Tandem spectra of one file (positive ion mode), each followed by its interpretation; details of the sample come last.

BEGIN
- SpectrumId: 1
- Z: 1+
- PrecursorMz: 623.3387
185.1286 ... 0.02 C9H17N2O2+
201.1235 ... 0.03
217.1186 ... 0.02 C9H17N2O4+
303.1706 ... 0.05 C17H23N2O3+
304.1740 ... 0.07
305.1770 ... 0.01
319.2344 ... 0.02 C14H31N4O4+
320.2380 ... 0.02 C23H30N+
323.2058 ... 0.02
405.2117 ... 0.01
423.2218 ... 0.03 C18H32N4NaO6+
523.3220 ... 0.03 C23H44N6NaO6+
606.3119 ... 0.12 C27H45N5NaO9+ (loss of NH3)
623.3386 ... 1.00 C27H48N6NaO9+ precursor
END
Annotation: Likely deferrioxamine E, O=C1CCC(O)=NCCCCCN(O)C(=O)CCC(O)=NCCCCCN(O)C(=O)CCC(O)=NCCCCCN1O (C27H48N6O9, [M+Na]+). Likely class: Macrolactams. This ion alone may not settle the call. RT 3.1 min.

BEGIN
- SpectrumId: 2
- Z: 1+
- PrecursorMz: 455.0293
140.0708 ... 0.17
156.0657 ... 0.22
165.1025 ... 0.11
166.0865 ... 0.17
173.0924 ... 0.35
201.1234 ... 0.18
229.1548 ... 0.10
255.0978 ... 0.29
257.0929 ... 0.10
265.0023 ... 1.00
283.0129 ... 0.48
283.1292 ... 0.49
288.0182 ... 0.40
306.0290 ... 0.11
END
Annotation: Low-mass fragments fit 173.0924 C7H13N2O3+, 166.0865 C9H12NO2+, 165.1025 C9H13N2O+, 156.0657 C7H10NO3+, 140.0708 C7H10NO2+. RT 3.1 min.

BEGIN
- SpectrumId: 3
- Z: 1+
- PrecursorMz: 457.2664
100.0393 ... 0.02
102.0915 ... 0.05 C5H12NO+
138.0915 ... 0.02
154.0864 ... 0.04 C8H12NO2+
158.1178 ... 0.09 C8H16NO2+
165.1024 ... 0.11 C9H13N2O+
183.1131 ... 0.04
201.1235 ... 1.00
202.1270 ... 0.06
257.1498 ... 0.82 C12H21N2O4+
258.1534 ... 0.06
283.1291 ... 0.07 C13H19N2O5+
END
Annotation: Likely formula C21H36N4O7 ([M+H]+, ion C21H37N4O7+). RT 3.1 min.
Possible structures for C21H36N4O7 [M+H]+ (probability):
- CCC(=O)N(O)CCCCCNC(=O)CCC(=O)N(O)CCCCCN1C(=O)CCC1=O (in silico): 0.15
- something else: 0.85

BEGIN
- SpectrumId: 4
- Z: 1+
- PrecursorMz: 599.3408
100.0394 ... 0.05 C4H6NO2+
100.0758 ... 0.12 C5H10NO+
153.1024 ... 0.12 C8H13N2O+
154.0864 ... 0.07 C8H12NO2+
165.1024 ... 0.07 C9H13N2O+
166.0865 ... 0.08 C9H12NO2+
181.0973 ... 0.40 C9H13N2O2+
199.1079 ... 0.31 C9H15N2O3+
201.1235 ... 1.00
219.1342 ... 0.16 C9H19N2O4+
283.1291 ... 0.33 C13H19N2O5+
316.1506 ... 0.16 C13H22N3O6+
401.2399 ... 0.33 C18H33N4O6+
483.2455 ... 0.09 C22H35N4O8+
END
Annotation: Likely formula C27H46N6O9 ([M+H]+, ion C27H47N6O9+). Likely class: Macrolactams. RT 3.1 min.
Possible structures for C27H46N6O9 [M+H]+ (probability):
- O=C1CCC(=O)N(O)CCCCCNC(=O)CCC(=O)N(O)CCCCCNC(=O)CCC(=O)N(O)CCCC=CN1 (in silico): 0.15
- something else: 0.85

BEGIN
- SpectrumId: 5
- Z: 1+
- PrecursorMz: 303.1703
100.0394 ... 0.06 C4H6NO2+
102.0916 ... 0.03
120.0810 ... 0.13 C8H10N+
168.1021 ... 0.19 C9H14NO2+
185.1287 ... 1.00 C9H17N2O2+
186.1127 ... 0.04
186.1323 ... 0.05
201.1235 ... 0.10
204.1386 ... 0.75 C13H18NO+ (loss of C4H5NO2)
205.1419 ... 0.04
225.1488 ... 0.03
256.0971 ... 0.03
294.1377 ... 0.08
303.1700 ... 0.31 C17H23N2O3+ precursor
END
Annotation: Likely formula C17H22N2O3 ([M+H]+, ion C17H23N2O3+). RT 3.2 min.

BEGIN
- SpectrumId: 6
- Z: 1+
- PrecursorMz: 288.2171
101.0235 ... 0.03
119.0856 ... 0.03
129.1024 ... 0.09
133.0649 ... 0.06 C9H9O+
147.1170 ... 0.04 C11H15+
161.1327 ... 0.28 C12H17+
179.1433 ... 0.06 C12H19O+
189.1276 ... 0.10 C13H17O+ (loss of C2H13NO3)
197.1538 ... 0.20 C12H21O2+ (loss of C3H9NO2)
201.1024 ... 0.05
207.1383 ... 0.24 C13H19O2+ (loss of C2H11NO2)
225.1246 ... 0.10
225.1488 ... 1.00 C13H21O3+ (loss of C2H9NO)
226.1522 ... 0.08
END
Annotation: Likely formula C15H26O4 ([M+NH4]+, ion C15H30NO4+). RT 3.2 min.

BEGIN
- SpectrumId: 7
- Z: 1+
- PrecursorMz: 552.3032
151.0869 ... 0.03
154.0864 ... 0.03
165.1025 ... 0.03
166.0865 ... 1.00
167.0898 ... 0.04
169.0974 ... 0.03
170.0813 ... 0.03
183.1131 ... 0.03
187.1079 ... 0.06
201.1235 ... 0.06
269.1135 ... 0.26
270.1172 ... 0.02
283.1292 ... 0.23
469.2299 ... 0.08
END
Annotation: Low-mass fragments fit 166.0865 C9H12NO2+. RT 3.2 min.

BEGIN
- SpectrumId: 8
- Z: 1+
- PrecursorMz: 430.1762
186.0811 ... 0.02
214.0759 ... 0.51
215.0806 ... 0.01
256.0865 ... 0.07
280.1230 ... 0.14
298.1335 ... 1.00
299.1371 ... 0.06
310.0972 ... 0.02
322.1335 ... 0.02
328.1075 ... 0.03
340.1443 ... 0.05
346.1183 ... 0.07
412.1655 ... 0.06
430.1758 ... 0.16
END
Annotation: Losses from the precursor: C5H8O4 to 298.1335. RT 3.2 min.

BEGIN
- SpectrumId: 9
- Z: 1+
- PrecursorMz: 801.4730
100.0394 ... 0.06 C4H6NO2+
154.0864 ... 0.07 C8H12NO2+
165.1025 ... 0.09 C9H13N2O+
166.0864 ... 0.19 C9H12NO2+
183.1130 ... 0.15 C9H15N2O2+
201.1235 ... 1.00
215.1393 ... 0.10 C10H19N2O3+
283.1291 ... 0.21 C13H19N2O5+
301.1396 ... 0.09 C13H21N2O6+
401.2399 ... 0.93
402.2431 ... 0.11
601.3562 ... 0.54 C27H49N6O9+
602.3597 ... 0.10
801.4748 ... 0.23 C36H65N8O12+ precursor
END
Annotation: Ion formula probably C36H65N8O12+. RT 3.2 min.

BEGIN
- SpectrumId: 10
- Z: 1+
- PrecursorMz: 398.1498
132.1020 ... 0.01
182.0497 ... 0.14 C6H8N5S+
194.0497 ... 0.01
201.1234 ... 0.02
211.0536 ... 0.02
211.1075 ... 0.02
248.0965 ... 0.09 C11H14N5S+
266.1072 ... 1.00 C11H16N5OS+ from *n1cnc2c(NCC=C(C)CO)nc(SC)nc21
267.1108 ... 0.07
398.1496 ... 0.29 C16H24N5O5S+ precursor
END
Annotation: Likely 2-Methylthioribosyl-trans-zeatin, CSc1nc(NCC=C(C)CO)c2ncn(C3OC(CO)C(O)C3O)c2n1 (C16H23N5O5S, [M+H]+). RT 3.3 min.
Possible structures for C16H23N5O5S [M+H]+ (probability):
- 2-Methylthioribosyl-trans-zeatin, CSc1nc(NCC=C(C)CO)c2ncn(C3OC(CO)C(O)C3O)c2n1: 0.70
- something else: 0.30

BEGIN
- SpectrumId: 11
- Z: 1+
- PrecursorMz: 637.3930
102.0914 ... 0.04
154.0863 ... 0.03
165.1023 ... 0.05 C9H13N2O+
183.1129 ... 0.07 C9H15N2O2+
201.1234 ... 1.00
202.1270 ... 0.05
319.1654 ... 0.78 C17H23N2O4+
319.2340 ... 0.51 C14H31N4O4+
320.1688 ... 0.07
320.2375 ... 0.04
401.2397 ... 0.17 C18H33N4O6+
437.2760 ... 0.08 C22H37N4O5+
519.2813 ... 0.08 C26H39N4O7+
637.3924 ... 0.51 C31H53N6O8+ precursor
END
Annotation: Tentatively legonoxamine A, NCCCCCN(O)C(=O)CCC(=O)NCCCCCN(O)C(=O)CCC(=O)NCCCCCN(O)C(=O)Cc1ccccc1 (C31H52N6O8, [M+H]+). Likely class: Benzene and substituted derivatives. RT 3.3 min.
Possible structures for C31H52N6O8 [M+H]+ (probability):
- legonoxamine A, NCCCCCN(O)C(=O)CCC(=O)NCCCCCN(O)C(=O)CCC(=O)NCCCCCN(O)C(=O)Cc1ccccc1: 0.56
- something else: 0.44

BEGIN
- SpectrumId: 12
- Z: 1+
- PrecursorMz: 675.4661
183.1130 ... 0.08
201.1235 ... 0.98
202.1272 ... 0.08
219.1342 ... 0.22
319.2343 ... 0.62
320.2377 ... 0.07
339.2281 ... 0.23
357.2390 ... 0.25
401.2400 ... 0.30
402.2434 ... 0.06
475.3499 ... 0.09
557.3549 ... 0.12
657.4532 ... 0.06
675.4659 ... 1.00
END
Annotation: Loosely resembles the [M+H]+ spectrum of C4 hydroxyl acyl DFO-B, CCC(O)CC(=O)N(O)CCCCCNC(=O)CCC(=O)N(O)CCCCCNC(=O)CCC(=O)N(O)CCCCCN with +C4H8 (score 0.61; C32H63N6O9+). RT 3.3 min.

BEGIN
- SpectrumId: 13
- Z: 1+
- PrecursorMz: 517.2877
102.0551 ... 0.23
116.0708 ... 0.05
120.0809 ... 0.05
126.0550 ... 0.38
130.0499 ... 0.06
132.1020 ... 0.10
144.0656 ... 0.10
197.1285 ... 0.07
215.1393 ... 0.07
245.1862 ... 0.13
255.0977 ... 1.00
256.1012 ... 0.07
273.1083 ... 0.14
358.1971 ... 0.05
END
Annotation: Low-mass fragments fit 144.0656 C6H10NO3+, 132.1020 C6H14NO2+, 130.0499 C5H8NO3+, 126.0550 C6H8NO2+, 120.0809 C8H10N+, 102.0551 C4H8NO2+. RT 3.4 min.

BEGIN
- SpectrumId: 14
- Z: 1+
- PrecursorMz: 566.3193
100.0393 ... 0.02
138.0914 ... 0.03
154.0863 ... 0.03
165.1024 ... 0.09 C9H13N2O+
166.0864 ... 1.00 C9H12NO2+
167.0896 ... 0.05
168.1019 ... 0.01
183.1129 ... 0.09 C9H15N2O2+
184.0969 ... 0.03
201.1234 ... 0.09
283.1289 ... 0.59 C13H19N2O5+
284.1324 ... 0.04
483.2453 ... 0.12 C22H35N4O8+ (loss of C5H9N)
484.2484 ... 0.02
END
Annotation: Ion formula probably C27H44N5O8+. This ion alone may not settle the call. RT 3.4 min.

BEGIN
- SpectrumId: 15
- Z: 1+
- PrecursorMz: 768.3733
201.1235 ... 0.02
368.1389 ... 0.02 C23H18N3O2+
450.1451 ... 0.04 C27H20N3O4+
468.1550 ... 0.03 C27H22N3O5+
550.2452 ... 0.02
554.2513 ... 0.02
568.2560 ... 0.10
569.2574 ... 0.02
650.2613 ... 0.12 C39H37N3NaO5+
651.2666 ... 0.02
668.2719 ... 0.02 C39H39N3NaO6+
750.3608 ... 0.02 C44H49N5NaO5+ (loss of H2O)
751.3459 ... 0.02 C44H48N4NaO6+ (loss of NH3)
768.3720 ... 1.00 C44H51N5NaO6+ precursor
END
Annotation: Ion formula probably C44H51N5NaO6+. RT 3.4 min.

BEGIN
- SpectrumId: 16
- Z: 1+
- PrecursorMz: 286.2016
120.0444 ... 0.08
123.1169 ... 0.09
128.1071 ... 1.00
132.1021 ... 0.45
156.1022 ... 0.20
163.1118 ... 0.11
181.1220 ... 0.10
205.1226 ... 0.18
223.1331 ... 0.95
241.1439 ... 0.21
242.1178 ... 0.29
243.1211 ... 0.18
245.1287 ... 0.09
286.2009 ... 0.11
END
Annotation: Candidate ion formulas, none certain: C15H28NO4+ (score 0.59, explains 71%). Assuming C15H28NO4+: fragment formulas: 241.1439 C13H21O4+, 223.1331 C13H19O3+, 205.1226 C13H17O2+, 181.1220 C11H17O2+, 156.1022 C8H14NO2+, 132.1021 C6H14NO2+, 128.1071 C7H14NO+, 123.1169 C9H15+, 120.0444 C7H6NO+. Losses from the precursor: C2H7N to 241.1439. RT 3.4 min.

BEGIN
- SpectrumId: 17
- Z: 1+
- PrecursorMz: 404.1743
109.1012 ... 0.04
122.0271 ... 0.40 C3H8NO2S+
130.0500 ... 0.35 C5H8NO3+
135.1169 ... 0.22 C10H15+
145.1013 ... 0.09 C11H13+
146.0271 ... 0.09 C5H8NO2S+
159.1170 ... 0.05 C12H15+
162.0221 ... 1.00 C5H8NO3S+
163.1119 ... 0.14 C11H15O+
164.0377 ... 0.50 C5H10NO3S+
177.1276 ... 0.05 C12H17O+
187.1119 ... 0.05 C13H15O+
205.1224 ... 0.15 C13H17O2+
223.1330 ... 0.17 C13H19O3+
END
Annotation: Likely formula C18H29NO7S ([M+H]+, ion C18H30NO7S+). Likely class: Carboxylic acids and derivatives. RT 3.4 min.

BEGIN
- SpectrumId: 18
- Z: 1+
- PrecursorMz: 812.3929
212.1033 ... 0.16 C9H14N3O3+
283.1406 ... 0.05
284.1245 ... 0.20 C12H18N3O5+
302.1504 ... 0.34 C16H20N3O3+
364.1146 ... 0.08
369.2139 ... 0.05
380.1570 ... 0.08
381.1409 ... 0.15
397.2083 ... 0.07
398.1676 ... 1.00
399.1707 ... 0.10
483.2567 ... 0.17
494.2253 ... 0.19
511.2518 ... 0.15 C22H35N6O8+
END
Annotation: Likely formula C38H53N9O11 ([M+H]+, ion C38H54N9O11+). RT 3.5 min.

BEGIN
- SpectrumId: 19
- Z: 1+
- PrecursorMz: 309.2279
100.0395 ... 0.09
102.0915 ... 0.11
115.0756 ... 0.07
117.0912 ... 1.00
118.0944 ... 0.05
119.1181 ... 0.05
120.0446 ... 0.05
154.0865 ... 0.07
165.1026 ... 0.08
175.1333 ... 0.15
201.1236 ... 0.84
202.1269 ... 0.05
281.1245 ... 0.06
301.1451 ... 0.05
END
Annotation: Low-mass fragments fit 165.1026 C9H13N2O+, 154.0865 C8H12NO2+, 117.0912 C6H13O2+, 102.0915 C5H12NO+, 100.0395 C4H6NO2+. RT 3.5 min.

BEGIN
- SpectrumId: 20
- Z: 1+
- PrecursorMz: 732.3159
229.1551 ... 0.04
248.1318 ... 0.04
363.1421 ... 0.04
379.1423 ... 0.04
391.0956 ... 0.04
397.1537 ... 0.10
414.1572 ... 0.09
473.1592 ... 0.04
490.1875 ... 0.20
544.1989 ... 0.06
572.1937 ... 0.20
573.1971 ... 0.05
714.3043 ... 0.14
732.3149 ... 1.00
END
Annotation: Losses from the precursor: H2O to 714.3043. RT 3.5 min.

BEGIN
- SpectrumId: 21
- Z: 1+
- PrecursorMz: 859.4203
215.1393 ... 0.58 C10H19N2O3+
270.1086 ... 0.61 C11H16N3O5+
339.1307 ... 0.17
367.1248 ... 0.26
385.1357 ... 0.78
417.1766 ... 0.18
498.2198 ... 0.41
514.1943 ... 0.37 C24H28N5O8+
532.2038 ... 0.34
600.2654 ... 0.14
617.2937 ... 1.00
627.2789 ... 0.15
645.2885 ... 0.33 C30H41N6O10+
859.4178 ... 0.21 C40H59N8O13+ precursor
END
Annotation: Ion formula probably C40H59N8O13+. RT 3.5 min.

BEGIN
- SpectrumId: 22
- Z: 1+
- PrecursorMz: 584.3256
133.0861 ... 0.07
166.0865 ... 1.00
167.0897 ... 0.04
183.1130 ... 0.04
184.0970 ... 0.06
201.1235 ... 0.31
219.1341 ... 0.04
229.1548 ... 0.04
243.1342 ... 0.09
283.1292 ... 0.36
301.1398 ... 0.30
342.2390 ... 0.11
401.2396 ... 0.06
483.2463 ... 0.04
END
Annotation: Low-mass fragments fit 166.0865 C9H12NO2+, 133.0861 C6H13O3+. RT 3.6 min.

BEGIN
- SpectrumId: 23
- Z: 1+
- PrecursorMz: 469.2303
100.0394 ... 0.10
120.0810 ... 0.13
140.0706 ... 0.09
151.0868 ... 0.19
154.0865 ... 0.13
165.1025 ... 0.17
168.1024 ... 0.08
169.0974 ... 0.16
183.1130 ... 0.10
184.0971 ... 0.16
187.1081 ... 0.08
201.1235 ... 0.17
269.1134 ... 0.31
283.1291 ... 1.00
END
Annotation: Low-mass fragments fit 169.0974 C8H13N2O2+, 168.1024 C9H14NO2+, 165.1025 C9H13N2O+, 154.0865 C8H12NO2+, 151.0868 C8H11N2O+, 140.0706 C7H10NO2+, 120.0810 C8H10N+, 100.0394 C4H6NO2+. RT 3.6 min.

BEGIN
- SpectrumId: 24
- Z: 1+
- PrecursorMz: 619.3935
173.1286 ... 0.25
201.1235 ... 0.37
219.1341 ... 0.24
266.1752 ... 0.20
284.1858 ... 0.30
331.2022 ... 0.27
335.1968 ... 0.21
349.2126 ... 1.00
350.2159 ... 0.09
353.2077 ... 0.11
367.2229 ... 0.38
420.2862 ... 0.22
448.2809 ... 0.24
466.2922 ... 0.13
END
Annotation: Low-mass fragments fit 173.1286 C8H17N2O2+. RT 3.6 min.

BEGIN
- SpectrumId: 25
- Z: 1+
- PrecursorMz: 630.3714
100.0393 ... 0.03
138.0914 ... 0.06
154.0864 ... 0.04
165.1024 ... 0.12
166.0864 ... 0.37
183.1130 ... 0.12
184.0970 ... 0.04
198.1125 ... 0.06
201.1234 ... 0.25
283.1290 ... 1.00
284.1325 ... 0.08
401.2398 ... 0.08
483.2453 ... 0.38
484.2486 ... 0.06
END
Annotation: Candidate ion formulas, none certain: C29H52N5O10+ (score 0.72, explains 94%). If right, neutral C29H51N5O10, [M+H]+. Assuming C29H52N5O10+: fragments: 483.2453 C22H35N4O8+, 283.1290 C13H19N2O5+, 198.1125 C10H16NO3+, 183.1130 C9H15N2O2+, 166.0864 C9H12NO2+, 165.1024 C9H13N2O+, 154.0864 C8H12NO2+, 138.0914 C8H12NO+. RT 3.6 min.

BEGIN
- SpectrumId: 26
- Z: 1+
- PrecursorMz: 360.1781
181.1199 ... 0.02
207.0992 ... 0.12 C10H16NaO3+
225.1098 ... 1.00 C10H18NaO4+
226.1132 ... 0.06
286.1414 ... 0.03
298.1779 ... 0.09 C17H25NNaO2+ (loss of CH2O3)
299.1812 ... 0.01
342.1677 ... 0.05 C18H25NNaO4+ (loss of H2O)
360.1783 ... 0.94 C18H27NNaO5+ precursor
END
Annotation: Tentatively CC(CC(C)C(O)C(C)C(=O)O)C(O)CC(=O)c1ccc(N)cc1 (C18H27NO5, [M+Na]+). Likely class: Organooxygen compounds. RT 3.6 min.
Possible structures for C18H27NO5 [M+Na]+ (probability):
- CC(CC(C)C(O)C(C)C(=O)O)C(O)CC(=O)c1ccc(N)cc1: 0.63
- something else: 0.37

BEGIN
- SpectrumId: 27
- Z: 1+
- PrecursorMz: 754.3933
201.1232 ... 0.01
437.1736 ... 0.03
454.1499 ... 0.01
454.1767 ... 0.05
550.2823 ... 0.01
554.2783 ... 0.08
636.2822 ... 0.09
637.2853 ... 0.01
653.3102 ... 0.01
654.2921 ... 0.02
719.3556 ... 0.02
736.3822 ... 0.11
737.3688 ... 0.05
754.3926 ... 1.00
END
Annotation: Losses from the precursor: NH3 to 737.3688, H2O to 736.3822, H2O + NH3 to 719.3556. RT 3.6 min.

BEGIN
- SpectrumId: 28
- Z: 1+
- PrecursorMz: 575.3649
173.1285 ... 0.29 C8H17N2O2+
201.1234 ... 0.67
219.1341 ... 0.26 C9H19N2O4+
240.1599 ... 0.12 C13H22NO3+
243.1342 ... 0.17 C11H19N2O4+
291.1703 ... 0.14 C16H23N2O3+
305.1861 ... 1.00 C17H25N2O3+
309.1809 ... 0.15 C16H25N2O4+
323.1968 ... 0.77 C17H27N2O4+
357.2390 ... 0.13 C18H33N2O5+
376.2602 ... 0.26 C23H36O4+•
394.2704 ... 0.12 C21H36N3O4+
404.2547 ... 0.14 C24H36O5+•
422.2655 ... 0.49 C24H38O6+•
END
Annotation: Likely formula C27H50N4O9 ([M+H]+, ion C27H51N4O9+). RT 3.7 min.

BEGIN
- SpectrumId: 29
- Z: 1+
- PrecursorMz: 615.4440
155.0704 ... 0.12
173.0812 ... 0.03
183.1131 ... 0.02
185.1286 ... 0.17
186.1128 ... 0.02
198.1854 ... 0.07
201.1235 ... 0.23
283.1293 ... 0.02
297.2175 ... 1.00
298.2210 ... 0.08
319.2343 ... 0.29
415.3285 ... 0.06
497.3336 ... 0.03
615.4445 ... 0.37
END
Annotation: Low-mass fragments fit 155.0704 C8H11O3+. RT 3.7 min.

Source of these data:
Source: Streptomyces sp.
Acquired on: Q Exactive
This injection: time: 14 days; method: C18 reversed phase, positive mode DDA, Q Exactive; extract: methanol; medium: ISP-2 agar; material: culture extract
Data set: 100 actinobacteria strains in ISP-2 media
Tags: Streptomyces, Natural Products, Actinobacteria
